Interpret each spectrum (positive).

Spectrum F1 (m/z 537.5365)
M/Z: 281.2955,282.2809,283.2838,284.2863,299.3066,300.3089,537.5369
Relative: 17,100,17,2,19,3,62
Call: The ion is C34H69N2O2+. This scan alone may not settle the call. Observed at 630 s.

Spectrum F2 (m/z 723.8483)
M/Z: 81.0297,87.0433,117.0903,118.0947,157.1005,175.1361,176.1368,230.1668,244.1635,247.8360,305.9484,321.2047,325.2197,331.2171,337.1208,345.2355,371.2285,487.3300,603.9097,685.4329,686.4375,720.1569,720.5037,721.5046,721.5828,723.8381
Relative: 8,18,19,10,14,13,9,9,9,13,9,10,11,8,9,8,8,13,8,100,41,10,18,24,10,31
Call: Low-mass fragments fit 157.1005 C12H13+, 87.0433 C4H7O2+. No formula scored well. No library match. Observed at 651 s.

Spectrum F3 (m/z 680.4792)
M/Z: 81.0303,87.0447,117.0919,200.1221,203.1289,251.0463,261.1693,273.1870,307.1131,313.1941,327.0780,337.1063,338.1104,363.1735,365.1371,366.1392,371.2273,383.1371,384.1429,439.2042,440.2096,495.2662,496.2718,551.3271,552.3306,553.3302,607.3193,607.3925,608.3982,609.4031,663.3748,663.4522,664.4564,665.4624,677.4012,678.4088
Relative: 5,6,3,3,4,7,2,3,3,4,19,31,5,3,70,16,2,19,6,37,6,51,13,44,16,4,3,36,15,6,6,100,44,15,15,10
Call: Likely Tris(2,4-di-tert-butylphenyl)phosphate, CC(C)(C)c1ccc(OP(=O)(Oc2ccc(C(C)(C)C)cc2C(C)(C)C)Oc2ccc(C(C)(C)C)cc2C(C)(C)C)c(C(C)(C)C)c1 (C42H63O4P, [M+NH4]+). Class: Organic phosphoric acids and derivatives. (p = 0.79). Observed at 619 s.
Fragment ions: m/z 251.0463 C12H12O4P+; m/z 327.0780 C18H16O4P+; m/z 439.2042 C26H32O4P+; m/z 495.2662 C30H40O4P+; m/z 551.3271 C34H48O4P+; m/z 607.3925 C38H56O4P+ (loss of C4H11N); m/z 663.4522 C42H64O4P+ (loss of NH3)
Chance of each structure for C42H63O4P [M+NH4]+: Tris(2,4-di-tert-butylphenyl)phosphate, CC(C)(C)c1ccc(OP(=O)(Oc2ccc(C(C)(C)C)cc2C(C)(C)C)Oc2ccc(C(C)(C)C)cc2C(C)(C)C)c(C(C)(C)C)c1 (79%); not listed (21%)

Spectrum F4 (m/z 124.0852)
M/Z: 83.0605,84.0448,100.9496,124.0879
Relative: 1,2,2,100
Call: Ion formula probably C6H10N3+. Observed at 635 s.

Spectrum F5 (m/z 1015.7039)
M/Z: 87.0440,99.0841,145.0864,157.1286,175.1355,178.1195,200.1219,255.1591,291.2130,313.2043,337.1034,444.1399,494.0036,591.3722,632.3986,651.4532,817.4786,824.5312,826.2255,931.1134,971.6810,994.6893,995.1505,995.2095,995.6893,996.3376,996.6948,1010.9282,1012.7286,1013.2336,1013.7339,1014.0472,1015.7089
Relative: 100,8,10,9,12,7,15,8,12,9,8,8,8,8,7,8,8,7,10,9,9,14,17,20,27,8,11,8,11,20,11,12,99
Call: Low-mass fragments fit 145.0864 C7H13O3+, 87.0440 C4H7O2+. No formula scored well. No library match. Observed at 616 s.

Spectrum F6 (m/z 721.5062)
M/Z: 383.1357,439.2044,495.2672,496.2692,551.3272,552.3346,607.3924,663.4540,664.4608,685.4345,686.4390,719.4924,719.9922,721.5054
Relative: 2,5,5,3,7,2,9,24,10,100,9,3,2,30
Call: Ion formula probably C44H70N2O4P+. Another ion of the same compound would help confirm this. Some main peaks are unassigned, so the spectrum may be mixed. Observed at 619 s.

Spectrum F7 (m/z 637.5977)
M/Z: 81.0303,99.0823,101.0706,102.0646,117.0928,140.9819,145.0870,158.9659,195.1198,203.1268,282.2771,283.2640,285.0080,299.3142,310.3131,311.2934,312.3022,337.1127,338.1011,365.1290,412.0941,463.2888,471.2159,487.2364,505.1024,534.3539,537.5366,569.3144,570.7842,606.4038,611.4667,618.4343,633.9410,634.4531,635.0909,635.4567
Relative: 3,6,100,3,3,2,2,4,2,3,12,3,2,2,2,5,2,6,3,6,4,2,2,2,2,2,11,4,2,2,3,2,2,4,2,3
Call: Reads as inorganic or metal-containing ion. This scan alone may not settle the call. (p = 0.54). Observed at 631 s.

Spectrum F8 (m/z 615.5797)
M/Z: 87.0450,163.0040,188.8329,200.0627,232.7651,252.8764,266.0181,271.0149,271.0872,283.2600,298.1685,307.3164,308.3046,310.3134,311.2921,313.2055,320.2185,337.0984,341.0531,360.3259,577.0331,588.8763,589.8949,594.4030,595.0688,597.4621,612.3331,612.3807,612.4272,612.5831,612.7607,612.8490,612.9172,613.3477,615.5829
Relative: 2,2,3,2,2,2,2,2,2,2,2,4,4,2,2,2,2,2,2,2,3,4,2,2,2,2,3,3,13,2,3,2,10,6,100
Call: Ion formula probably C38H76N2NaO2+. Another ion of the same compound would help confirm this. Observed at 649 s.

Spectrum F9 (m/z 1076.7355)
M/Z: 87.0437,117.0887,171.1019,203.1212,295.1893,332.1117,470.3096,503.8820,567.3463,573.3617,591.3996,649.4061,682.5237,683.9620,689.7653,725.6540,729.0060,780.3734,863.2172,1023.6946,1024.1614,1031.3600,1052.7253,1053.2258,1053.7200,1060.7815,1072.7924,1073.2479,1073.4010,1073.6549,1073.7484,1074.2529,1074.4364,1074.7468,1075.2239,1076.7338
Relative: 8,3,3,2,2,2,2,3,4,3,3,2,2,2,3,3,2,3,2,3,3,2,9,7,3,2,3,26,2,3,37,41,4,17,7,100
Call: Low-mass fragments fit 171.1019 C9H15O3+, 87.0437 C4H7O2+. No formula scored well. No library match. Observed at 647 s.

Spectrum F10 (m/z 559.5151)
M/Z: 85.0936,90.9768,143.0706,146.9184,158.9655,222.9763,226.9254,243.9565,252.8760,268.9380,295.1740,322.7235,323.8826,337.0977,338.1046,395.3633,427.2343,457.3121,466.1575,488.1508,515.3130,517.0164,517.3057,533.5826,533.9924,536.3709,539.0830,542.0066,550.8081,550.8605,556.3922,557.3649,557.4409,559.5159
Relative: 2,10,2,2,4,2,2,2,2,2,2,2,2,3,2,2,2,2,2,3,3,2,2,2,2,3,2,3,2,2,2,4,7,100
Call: The ion is C34H68N2NaO2+. Another ion of the same compound would help confirm this. Observed at 624 s.

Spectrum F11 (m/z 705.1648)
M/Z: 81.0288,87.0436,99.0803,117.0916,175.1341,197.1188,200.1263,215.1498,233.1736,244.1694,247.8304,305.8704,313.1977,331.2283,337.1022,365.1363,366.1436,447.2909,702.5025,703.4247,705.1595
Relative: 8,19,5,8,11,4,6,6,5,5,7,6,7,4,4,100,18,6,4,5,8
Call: Low-mass fragments fit 117.0916 C6H13O2+, 87.0436 C4H7O2+. No formula scored well. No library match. Observed at 635 s.

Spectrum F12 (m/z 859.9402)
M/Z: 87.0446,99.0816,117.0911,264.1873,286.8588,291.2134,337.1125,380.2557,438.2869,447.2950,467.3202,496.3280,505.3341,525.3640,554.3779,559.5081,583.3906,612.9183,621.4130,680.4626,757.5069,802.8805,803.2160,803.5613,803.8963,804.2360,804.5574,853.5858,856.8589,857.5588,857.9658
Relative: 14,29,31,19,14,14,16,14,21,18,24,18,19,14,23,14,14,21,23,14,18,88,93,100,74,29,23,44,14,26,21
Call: Low-mass fragments fit 117.0911 C6H13O2+, 87.0446 C4H7O2+. No formula scored well. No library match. Observed at 638 s.

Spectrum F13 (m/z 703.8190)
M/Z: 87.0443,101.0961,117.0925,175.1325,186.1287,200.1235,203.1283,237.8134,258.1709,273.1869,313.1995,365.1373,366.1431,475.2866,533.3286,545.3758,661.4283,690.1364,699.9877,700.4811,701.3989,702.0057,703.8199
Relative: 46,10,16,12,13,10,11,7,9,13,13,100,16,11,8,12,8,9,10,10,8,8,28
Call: Low-mass fragments fit 101.0961 C6H13O+, 87.0443 C4H7O2+. No formula scored well. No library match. Observed at 633 s.

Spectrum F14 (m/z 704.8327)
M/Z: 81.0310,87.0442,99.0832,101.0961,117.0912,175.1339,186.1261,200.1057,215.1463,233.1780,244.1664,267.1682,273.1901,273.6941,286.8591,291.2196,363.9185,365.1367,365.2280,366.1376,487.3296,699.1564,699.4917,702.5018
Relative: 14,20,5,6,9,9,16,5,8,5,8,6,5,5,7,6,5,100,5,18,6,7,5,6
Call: Low-mass fragments fit 117.0912 C6H13O2+, 101.0961 C6H13O+, 87.0442 C4H7O2+. No formula scored well. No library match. Observed at 633 s.

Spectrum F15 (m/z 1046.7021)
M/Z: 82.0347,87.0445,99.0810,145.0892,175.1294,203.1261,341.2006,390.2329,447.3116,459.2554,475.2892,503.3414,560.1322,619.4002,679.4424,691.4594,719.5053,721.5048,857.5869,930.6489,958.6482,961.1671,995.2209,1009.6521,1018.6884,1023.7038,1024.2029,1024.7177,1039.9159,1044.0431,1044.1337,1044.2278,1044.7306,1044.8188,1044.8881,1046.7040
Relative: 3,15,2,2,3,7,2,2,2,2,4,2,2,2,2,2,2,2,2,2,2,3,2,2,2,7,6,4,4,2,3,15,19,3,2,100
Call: Low-mass fragments fit 99.0810 C6H11O+, 87.0445 C4H7O2+. No formula scored well. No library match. Observed at 631 s.

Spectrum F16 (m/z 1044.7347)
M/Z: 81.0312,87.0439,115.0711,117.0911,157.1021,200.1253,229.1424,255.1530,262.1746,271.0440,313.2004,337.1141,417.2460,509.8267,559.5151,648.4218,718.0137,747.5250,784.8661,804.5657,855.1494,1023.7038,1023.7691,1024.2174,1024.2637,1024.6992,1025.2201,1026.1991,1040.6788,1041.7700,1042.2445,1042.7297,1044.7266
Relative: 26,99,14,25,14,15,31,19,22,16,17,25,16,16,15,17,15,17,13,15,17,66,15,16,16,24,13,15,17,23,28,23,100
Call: Low-mass fragments fit 117.0911 C6H13O2+, 87.0439 C4H7O2+. No formula scored well. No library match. Observed at 632 s.

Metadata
MS platform: maXis
Run type: blank
Project: Danone fermentation study
Tags: fecal, fermentation, fermented foods
Repository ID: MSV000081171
